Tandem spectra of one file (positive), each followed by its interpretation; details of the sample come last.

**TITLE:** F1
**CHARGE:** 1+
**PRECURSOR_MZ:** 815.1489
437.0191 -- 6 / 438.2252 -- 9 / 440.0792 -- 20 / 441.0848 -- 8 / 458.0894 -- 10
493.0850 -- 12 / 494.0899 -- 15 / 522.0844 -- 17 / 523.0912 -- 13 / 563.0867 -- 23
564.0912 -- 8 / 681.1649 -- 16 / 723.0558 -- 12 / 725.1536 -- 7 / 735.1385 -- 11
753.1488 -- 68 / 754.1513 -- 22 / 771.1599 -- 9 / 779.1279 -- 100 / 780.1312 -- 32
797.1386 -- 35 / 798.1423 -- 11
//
Neutral losses: H2O to 797.1386, 2 H2O to 779.1279. Formula: undetermined. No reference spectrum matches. RT 5.1 min.

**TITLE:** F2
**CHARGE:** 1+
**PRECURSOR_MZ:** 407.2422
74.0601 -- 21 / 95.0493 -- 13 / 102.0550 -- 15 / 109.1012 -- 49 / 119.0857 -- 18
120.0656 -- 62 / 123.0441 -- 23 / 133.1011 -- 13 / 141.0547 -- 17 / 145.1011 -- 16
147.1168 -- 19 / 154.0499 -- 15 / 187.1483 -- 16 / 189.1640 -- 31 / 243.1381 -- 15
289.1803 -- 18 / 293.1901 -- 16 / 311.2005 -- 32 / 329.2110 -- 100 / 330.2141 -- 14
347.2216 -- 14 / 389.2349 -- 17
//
Neutral losses: C2H4O2 to 347.2216. Small ions: 154.0499 C7H8NO3+, 147.1168 C11H15+, 145.1011 C11H13+, 141.0547 C7H9O3+, 133.1011 C10H13+, 123.0441 C7H7O2+, 120.0656 C4H10NO3+, 119.0857 C9H11+, 109.1012 C8H13+, 102.0550 C4H8NO2+, 95.0493 C6H7O+, 74.0601 C3H8NO+. Formula: undetermined. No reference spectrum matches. RT 5.1 min.

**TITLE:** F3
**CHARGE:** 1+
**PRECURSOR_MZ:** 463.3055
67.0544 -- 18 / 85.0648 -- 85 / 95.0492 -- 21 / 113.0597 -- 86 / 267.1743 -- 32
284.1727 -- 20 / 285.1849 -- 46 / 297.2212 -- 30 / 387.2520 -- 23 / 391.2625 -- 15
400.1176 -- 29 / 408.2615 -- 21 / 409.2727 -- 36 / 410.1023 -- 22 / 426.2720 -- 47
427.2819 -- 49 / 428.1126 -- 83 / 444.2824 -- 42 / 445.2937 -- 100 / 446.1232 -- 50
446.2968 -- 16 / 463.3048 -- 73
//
C27H43O6+; most likely C27H42O6 as [M+H]+. No structure assigned. A better scan would help confirm this. Estimated probability 0.85. RT 5.1 min.
Fragment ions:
m/z 463.3048 precursor
m/z 445.2937 C27H41O5+
m/z 409.2727 C27H37O3+
m/z 391.2625 C27H35O2+
m/z 387.2520 C24H35O4+
m/z 297.2212 C21H29O+
m/z 285.1849 C19H25O2+
m/z 113.0597 C6H9O2+
m/z 95.0492 C6H7O+
m/z 85.0648 C5H9O+
m/z 67.0544 C5H7+

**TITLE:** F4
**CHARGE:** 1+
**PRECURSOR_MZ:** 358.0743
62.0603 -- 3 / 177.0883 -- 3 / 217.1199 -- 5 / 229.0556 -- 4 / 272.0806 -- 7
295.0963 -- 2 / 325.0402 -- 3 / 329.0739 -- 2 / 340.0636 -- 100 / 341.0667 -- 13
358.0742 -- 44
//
Neutral losses: H2O to 340.0636. Tentative formulas, best first: C12H17NNaO10+ (score 0.97, explains 59%). The first would be C12H17NO10 as [M+Na]+. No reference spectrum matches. RT 5.2 min.

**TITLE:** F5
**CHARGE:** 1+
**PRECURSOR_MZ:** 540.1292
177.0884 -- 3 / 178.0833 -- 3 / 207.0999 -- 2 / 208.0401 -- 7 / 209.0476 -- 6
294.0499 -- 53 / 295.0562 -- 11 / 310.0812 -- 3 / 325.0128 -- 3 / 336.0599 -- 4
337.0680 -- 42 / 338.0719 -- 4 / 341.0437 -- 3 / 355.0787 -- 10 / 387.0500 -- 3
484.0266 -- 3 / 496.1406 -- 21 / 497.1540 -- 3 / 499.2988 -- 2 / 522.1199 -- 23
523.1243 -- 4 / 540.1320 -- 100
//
Neutral losses: H2O to 522.1199, CO2 to 496.1406. Formula: undetermined. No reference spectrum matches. RT 5.2 min.

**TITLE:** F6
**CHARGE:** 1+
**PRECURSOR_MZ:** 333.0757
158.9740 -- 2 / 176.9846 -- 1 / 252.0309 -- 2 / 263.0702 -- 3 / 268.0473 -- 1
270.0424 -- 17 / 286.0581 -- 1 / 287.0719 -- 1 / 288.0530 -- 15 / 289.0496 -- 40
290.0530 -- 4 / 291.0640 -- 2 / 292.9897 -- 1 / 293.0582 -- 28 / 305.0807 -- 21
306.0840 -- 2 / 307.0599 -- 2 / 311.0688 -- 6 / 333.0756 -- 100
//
Best ion formula, uncertain: C20H13O5+. A better scan would help confirm this. RT 5.2 min.

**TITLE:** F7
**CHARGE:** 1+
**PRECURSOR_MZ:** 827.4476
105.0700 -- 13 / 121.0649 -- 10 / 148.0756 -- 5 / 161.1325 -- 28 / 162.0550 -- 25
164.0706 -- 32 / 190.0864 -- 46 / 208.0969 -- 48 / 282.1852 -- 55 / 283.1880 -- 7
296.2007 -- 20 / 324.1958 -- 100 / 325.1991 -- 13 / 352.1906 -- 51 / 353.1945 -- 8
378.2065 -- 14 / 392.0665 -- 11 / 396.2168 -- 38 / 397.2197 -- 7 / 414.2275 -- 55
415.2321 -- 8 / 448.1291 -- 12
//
Best ion formula, uncertain: C48H63N2O10+. Estimated probability 0.77. RT 5.2 min.
Fragment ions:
m/z 414.2275 C24H32NO5+
m/z 396.2168 C24H30NO4+
m/z 378.2065 C24H28NO3+
m/z 352.1906 C22H26NO3+
m/z 324.1958 C21H26NO2+
m/z 296.2007 C20H26NO+
m/z 282.1852 C19H24NO+
m/z 208.0969 C11H14NO3+
m/z 190.0864 C11H12NO2+
m/z 164.0706 C9H10NO2+
m/z 162.0550 C9H8NO2+
m/z 161.1325 C12H17+
m/z 148.0756 C9H10NO+
m/z 121.0649 C8H9O+
m/z 105.0700 C8H9+

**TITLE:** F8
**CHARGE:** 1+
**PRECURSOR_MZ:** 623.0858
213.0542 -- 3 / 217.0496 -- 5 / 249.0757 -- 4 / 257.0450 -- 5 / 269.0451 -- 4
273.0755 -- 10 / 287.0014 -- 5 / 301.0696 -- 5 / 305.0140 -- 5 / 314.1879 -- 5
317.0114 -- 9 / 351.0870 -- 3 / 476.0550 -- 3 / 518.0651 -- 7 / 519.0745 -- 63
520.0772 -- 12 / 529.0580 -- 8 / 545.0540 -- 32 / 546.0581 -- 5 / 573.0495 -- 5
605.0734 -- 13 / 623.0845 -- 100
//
Tentative formulas, best first: C22H27N2O15S2+ (score 0.26, explains 100%). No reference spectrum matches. RT 5.3 min.

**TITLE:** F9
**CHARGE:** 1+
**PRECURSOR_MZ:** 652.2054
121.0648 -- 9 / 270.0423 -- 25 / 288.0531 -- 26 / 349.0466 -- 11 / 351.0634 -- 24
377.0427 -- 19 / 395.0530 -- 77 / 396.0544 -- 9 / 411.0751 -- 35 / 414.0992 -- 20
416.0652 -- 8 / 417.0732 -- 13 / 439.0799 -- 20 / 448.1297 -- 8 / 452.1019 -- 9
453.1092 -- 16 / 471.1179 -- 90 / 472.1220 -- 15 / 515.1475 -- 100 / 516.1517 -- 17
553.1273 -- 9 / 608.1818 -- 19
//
Small ions: 121.0648 C8H9O+. Tentative formulas, best first: C32H35N3O10P+ (score 0.18, explains 100%). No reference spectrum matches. RT 5.3 min.

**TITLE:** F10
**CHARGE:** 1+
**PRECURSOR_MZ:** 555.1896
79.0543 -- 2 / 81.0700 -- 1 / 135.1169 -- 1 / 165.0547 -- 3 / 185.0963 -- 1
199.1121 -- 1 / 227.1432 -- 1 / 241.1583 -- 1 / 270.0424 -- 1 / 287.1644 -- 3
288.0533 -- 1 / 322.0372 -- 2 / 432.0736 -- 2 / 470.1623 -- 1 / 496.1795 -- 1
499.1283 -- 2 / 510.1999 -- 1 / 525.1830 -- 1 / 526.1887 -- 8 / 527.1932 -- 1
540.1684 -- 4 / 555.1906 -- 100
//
Neutral losses: C4H8 to 499.1283. Small ions: 135.1169 C10H15+, 81.0700 C6H9+, 79.0543 C6H7+. Formula: undetermined. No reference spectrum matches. RT 5.3 min.

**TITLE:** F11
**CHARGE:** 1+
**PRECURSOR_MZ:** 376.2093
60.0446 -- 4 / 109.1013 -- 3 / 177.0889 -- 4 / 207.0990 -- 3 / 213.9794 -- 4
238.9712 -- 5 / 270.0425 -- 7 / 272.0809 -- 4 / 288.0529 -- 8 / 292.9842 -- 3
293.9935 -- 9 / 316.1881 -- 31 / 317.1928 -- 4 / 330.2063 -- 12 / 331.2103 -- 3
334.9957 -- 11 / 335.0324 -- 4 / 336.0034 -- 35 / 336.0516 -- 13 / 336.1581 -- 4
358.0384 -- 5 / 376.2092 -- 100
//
Best ion formula, uncertain: C19H31NNaO5+. A better scan would help confirm this. RT 5.4 min.

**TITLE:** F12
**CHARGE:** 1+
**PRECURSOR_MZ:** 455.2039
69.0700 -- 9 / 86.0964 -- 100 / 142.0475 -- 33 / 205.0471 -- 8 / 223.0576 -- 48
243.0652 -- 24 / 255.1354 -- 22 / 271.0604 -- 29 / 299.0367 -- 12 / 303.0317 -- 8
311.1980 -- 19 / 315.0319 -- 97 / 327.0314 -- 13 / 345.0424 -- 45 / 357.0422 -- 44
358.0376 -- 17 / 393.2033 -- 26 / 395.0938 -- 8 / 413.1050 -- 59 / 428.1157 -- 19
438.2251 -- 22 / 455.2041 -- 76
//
Small ions: 86.0964 C5H12N+, 69.0700 C5H9+. Formula: undetermined. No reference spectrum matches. RT 5.4 min.

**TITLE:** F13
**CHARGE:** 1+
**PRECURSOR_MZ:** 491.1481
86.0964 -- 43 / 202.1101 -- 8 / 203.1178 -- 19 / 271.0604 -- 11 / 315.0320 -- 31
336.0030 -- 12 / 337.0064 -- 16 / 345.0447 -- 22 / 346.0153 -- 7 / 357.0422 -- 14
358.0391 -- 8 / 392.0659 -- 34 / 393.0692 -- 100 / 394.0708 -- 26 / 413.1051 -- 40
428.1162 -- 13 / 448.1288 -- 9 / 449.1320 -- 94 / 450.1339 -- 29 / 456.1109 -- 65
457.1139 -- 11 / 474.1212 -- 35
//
Reads as metal adduct ion. Estimated probability 0.55. RT 5.4 min.

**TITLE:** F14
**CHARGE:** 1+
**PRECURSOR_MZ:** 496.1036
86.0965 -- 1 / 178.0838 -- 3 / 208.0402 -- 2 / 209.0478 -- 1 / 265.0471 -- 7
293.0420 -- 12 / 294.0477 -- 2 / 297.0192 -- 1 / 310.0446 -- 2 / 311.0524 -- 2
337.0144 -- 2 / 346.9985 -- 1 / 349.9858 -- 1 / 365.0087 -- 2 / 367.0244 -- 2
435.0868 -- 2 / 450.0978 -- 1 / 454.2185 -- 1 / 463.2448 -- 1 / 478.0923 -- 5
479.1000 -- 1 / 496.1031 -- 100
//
Neutral losses: H2O to 478.0923, CH2O2 to 450.0978. Tentative formulas, best first: C23H23NNaO8S+ (score 0.84, explains 95%). The first would be C23H23NO8S as [M+Na]+. If C23H23NNaO8S+: fragments: 478.0923 C23H21NNaO7S+, 450.0978 C22H21NNaO6S+, 435.0868 C22H20NaO6S+, 367.0244 C17H12NaO6S+, 365.0087 C17H10NaO6S+, 337.0144 C16H10NaO5S+, 297.0192 C14H10NaO4S+, 265.0471 C14H10NaO4+, 209.0478 C7H13O5S+, 178.0838 C8H13NNaO2+, 86.0965 C5H12N+. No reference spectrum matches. RT 5.4 min.

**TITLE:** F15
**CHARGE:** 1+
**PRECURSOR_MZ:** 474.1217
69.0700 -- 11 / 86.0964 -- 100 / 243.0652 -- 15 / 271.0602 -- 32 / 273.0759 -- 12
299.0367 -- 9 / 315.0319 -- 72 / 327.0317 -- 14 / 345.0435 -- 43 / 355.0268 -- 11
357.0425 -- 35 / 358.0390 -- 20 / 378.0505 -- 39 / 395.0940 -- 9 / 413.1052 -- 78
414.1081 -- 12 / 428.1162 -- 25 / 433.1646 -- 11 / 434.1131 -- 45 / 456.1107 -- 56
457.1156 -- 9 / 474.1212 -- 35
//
Neutral losses: H2O to 456.1107, CH2O2 to 428.1162. Tentative formulas, best first: C23H24NO8S+ (score 0.56, explains 78%). If C23H24NO8S+: assigned ions: 456.1107 C23H22NO7S+, 428.1162 C22H22NO6S+, 413.1052 C22H21O6S+, 395.0940 C22H19O5S+, 358.0390 C17H12NO6S+, 357.0425 C18H13O6S+, 355.0268 C18H11O6S+, 345.0435 C17H13O6S+, 327.0317 C17H11O5S+, 315.0319 C16H11O5S+, 299.0367 C16H11O4S+, 273.0759 C15H13O5+, 271.0602 C15H11O5+, 243.0652 C14H11O4+, 86.0964 C5H12N+, 69.0700 C5H9+. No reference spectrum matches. RT 5.4 min.

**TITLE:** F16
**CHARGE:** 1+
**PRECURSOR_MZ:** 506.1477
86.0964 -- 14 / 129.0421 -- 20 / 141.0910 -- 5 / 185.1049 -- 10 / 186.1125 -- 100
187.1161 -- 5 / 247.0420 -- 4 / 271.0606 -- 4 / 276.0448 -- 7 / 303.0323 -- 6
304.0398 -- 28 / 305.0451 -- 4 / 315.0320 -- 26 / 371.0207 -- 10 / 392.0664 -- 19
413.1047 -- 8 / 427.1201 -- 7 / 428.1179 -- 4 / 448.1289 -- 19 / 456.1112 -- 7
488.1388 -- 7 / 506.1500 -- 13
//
Small ions: 86.0964 C5H12N+. Formula: undetermined. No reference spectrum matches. RT 5.5 min.

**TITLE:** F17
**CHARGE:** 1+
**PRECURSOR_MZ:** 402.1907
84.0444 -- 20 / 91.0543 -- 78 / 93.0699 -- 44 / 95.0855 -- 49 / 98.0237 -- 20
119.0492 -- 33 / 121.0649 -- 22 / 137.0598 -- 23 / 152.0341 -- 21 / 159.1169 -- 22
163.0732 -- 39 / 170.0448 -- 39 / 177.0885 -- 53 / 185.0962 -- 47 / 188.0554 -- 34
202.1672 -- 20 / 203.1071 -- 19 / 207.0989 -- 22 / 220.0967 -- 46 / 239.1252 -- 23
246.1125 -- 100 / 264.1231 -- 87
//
Best ion formula, uncertain: C22H28NO6+. Estimated probability 0.85. RT 5.5 min.
Candidates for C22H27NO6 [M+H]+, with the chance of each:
Tirandalydigin, CC(C=CC(O)=C1C(=O)CNC1=O)=CC(C)C1OC2(C)OC(C=CC23CO3)C1C (0.19)
other (0.81)
Fragment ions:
m/z 264.1231 C14H18NO4+
m/z 246.1125 C14H16NO3+
m/z 220.0967 C12H14NO3+
m/z 203.1071 C13H15O2+
m/z 188.0554 C7H10NO5+
m/z 185.0962 C13H13O+
m/z 170.0448 C7H8NO4+
m/z 159.1169 C12H15+
m/z 152.0341 C7H6NO3+
m/z 137.0598 C8H9O2+
m/z 121.0649 C8H9O+
m/z 119.0492 C8H7O+
m/z 98.0237 C4H4NO2+
m/z 95.0855 C7H11+
m/z 93.0699 C7H9+
m/z 91.0543 C7H7+
m/z 84.0444 C4H6NO+

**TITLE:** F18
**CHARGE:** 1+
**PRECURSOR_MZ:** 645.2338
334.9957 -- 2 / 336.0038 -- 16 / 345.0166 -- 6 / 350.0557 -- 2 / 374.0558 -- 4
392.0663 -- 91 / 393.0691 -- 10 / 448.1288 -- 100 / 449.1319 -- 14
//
Best ion formula, uncertain: C33H39O13+. What was isolated is the M+2 isotope of that ion. RT 5.5 min.

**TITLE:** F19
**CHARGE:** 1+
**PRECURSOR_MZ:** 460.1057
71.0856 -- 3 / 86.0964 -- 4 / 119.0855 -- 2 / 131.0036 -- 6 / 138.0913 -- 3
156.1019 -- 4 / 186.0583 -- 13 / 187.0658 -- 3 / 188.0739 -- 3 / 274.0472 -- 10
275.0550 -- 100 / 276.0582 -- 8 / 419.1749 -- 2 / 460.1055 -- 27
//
Tentative formulas, best first: C22H22NO8S+ (score 0.32, explains 76%). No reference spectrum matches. RT 5.6 min.

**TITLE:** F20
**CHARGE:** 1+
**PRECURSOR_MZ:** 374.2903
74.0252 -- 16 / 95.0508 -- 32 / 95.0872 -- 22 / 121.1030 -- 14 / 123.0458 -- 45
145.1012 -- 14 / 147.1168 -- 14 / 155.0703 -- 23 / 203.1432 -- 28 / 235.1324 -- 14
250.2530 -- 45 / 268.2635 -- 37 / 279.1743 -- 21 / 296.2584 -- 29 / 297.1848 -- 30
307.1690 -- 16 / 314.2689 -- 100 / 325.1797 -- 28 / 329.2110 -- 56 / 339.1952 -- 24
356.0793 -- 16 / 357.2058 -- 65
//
The ion is C20H40NO5+. A better scan would help confirm this. Some main peaks are unassigned, so the spectrum may be mixed. RT 5.6 min.

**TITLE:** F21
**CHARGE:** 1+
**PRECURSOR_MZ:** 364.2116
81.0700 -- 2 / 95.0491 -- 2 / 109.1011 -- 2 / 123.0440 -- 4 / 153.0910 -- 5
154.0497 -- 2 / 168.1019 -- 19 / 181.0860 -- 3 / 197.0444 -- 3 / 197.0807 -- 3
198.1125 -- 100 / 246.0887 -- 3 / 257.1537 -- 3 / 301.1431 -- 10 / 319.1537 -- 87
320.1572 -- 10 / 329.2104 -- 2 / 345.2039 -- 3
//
Best ion formula, uncertain: C20H30NO5+. Estimated probability 0.63. RT 5.6 min.
Fragment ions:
m/z 319.1537 C18H23O5+
m/z 301.1431 C18H21O4+
m/z 198.1125 C10H16NO3+
m/z 168.1019 C9H14NO2+
m/z 153.0910 C9H13O2+
m/z 123.0440 C7H7O2+

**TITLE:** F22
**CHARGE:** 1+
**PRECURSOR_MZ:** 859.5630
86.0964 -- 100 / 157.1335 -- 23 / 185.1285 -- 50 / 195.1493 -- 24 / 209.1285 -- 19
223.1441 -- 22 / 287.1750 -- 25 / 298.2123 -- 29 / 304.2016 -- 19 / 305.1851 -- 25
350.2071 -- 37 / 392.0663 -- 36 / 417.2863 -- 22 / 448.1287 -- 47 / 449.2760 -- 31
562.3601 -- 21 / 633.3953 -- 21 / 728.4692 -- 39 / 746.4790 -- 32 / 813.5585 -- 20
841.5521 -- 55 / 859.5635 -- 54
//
Neutral losses: H2O to 841.5521, CH2O2 to 813.5585. Small ions: 157.1335 C8H17N2O+, 86.0964 C5H12N+. Formula: undetermined. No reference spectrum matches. RT 5.7 min.

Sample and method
Source: Alternaria
Mass spectrometer: Q Exactive
Preparation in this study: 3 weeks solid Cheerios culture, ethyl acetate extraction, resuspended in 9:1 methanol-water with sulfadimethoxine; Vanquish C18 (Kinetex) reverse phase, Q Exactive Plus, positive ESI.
Extract: ethyl acetate
Method: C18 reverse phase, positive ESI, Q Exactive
Material: fungal culture extract
Time: 3 weeks
Data set: Chemical and Genetic Fungal Diversity
Accession: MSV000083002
